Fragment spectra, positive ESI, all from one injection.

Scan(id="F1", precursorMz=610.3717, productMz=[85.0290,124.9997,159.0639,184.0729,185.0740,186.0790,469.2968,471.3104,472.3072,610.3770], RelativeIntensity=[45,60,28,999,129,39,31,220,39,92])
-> A weak lead: PC 21:1;O2, C29H56NO10P, [M+H]+. Eluted at 7.2 min.
Peak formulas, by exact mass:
- m/z 471.3104 C25H46NO5P+•
- m/z 124.9997 C2H6O4P+
- m/z 85.0290 C4H5O2+

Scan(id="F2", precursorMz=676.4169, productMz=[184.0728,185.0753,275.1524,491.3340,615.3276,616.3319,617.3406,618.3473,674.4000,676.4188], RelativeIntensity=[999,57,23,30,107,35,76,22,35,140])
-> Likely the lipid PC 26:3;O2 (C34H62NO10P, [M+H]+). Eluted at 7.5 min.
Peak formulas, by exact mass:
- m/z 676.4188 C34H63NO10P+ precursor
- m/z 617.3406 C31H54O10P+ (loss of C3H9N)

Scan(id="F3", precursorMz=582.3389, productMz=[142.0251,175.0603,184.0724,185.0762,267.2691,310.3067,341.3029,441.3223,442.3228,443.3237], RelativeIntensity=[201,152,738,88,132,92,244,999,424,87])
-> Composition C27H53NO10P+; not identified further. Eluted at 7.7 min.

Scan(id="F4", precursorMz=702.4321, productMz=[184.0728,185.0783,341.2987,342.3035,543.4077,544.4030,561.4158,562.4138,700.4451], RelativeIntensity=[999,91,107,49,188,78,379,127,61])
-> Tentative composition C36H65NO10P+. Eluted at 8.3 min.
Peak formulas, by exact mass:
- m/z 562.4138 C34H59O4P+•
- m/z 561.4158 C34H57O6+

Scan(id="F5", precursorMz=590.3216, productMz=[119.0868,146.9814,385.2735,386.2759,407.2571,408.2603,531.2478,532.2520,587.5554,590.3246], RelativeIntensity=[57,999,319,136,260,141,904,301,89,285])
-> A weak lead: LPC 22:6, C30H50NO7P, [M+Na]+. Eluted at 13.2 min.
Peak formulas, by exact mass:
- m/z 590.3246 C30H50NNaO7P+ precursor
- m/z 531.2478 C27H41NaO7P+ (loss of C3H9N)
- m/z 408.2603 C21H40NNaO3P+
- m/z 407.2571 C27H35O3+
- m/z 385.2735 C25H37O3+
- m/z 146.9814 C2H5NaO4P+

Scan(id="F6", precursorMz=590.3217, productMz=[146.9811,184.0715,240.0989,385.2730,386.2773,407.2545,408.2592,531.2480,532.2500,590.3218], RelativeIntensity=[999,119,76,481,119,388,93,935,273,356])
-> A weak lead: LPC 22:6, C30H50NO7P, [M+Na]+. Eluted at 6.7 min.
Peak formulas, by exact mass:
- m/z 531.2480 C27H41NaO7P+ (loss of C3H9N)
- m/z 385.2730 C25H37O3+
- m/z 146.9811 C2H5NaO4P+

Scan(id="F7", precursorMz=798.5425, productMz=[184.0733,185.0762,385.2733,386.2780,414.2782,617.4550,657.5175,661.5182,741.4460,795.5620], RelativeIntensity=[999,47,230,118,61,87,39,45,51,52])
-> Tentative composition C47H77NO7P+. Class: Glycerophospholipids. Eluted at 11.1 min.
Peak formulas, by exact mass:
- m/z 661.5182 C44H69O4+
- m/z 414.2782 C29H36NO+
- m/z 385.2733 C25H37O3+

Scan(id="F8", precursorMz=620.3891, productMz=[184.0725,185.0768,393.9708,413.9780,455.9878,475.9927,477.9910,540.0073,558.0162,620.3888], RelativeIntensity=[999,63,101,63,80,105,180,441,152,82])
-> Tentative composition C31H59NO9P+. Eluted at 7.4 min.

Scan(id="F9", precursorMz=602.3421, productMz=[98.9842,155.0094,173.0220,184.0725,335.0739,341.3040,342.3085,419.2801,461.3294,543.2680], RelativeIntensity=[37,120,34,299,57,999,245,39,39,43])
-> A weak lead: PC 20:1;O, C28H54NO9P, [M+Na]+. This ion alone may not settle the call. Eluted at 7.4 min.
Peak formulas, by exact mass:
- m/z 543.2680 C25H45NaO9P+ (loss of C3H9N)
- m/z 341.3040 C21H41O3+

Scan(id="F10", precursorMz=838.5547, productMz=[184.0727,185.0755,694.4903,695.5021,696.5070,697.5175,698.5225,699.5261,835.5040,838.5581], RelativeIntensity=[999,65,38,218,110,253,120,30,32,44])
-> Tentative composition C44H82NNaO10P+. This ion alone may not settle the call. Eluted at 10.1 min.

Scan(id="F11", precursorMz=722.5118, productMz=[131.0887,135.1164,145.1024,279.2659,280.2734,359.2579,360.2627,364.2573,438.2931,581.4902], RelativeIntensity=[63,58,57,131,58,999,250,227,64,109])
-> Composition C41H73NO7P+; not identified further. Class: Glycerophospholipids. A better scan would help confirm this. Eluted at 11.3 min.
Peak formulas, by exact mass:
- m/z 581.4902 C39H65O3+
- m/z 359.2579 C23H35O3+
- m/z 279.2659 C19H35O+
- m/z 135.1164 C10H15+

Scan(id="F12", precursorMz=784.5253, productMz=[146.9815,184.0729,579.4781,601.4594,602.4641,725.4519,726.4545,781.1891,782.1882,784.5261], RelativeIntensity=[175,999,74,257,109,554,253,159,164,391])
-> Tentative composition C44H76NNaO7P+. Eluted at 10.5 min.
Peak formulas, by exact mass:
- m/z 784.5261 C44H76NNaO7P+ precursor
- m/z 725.4519 C41H67NaO7P+ (loss of C3H9N)
- m/z 146.9815 C2H5NaO4P+

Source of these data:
Source given for the study: food metagenome
Instrument: maXis
Run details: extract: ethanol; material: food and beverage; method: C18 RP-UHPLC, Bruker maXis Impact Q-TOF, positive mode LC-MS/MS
Title: Global Foodomics dataset 3500
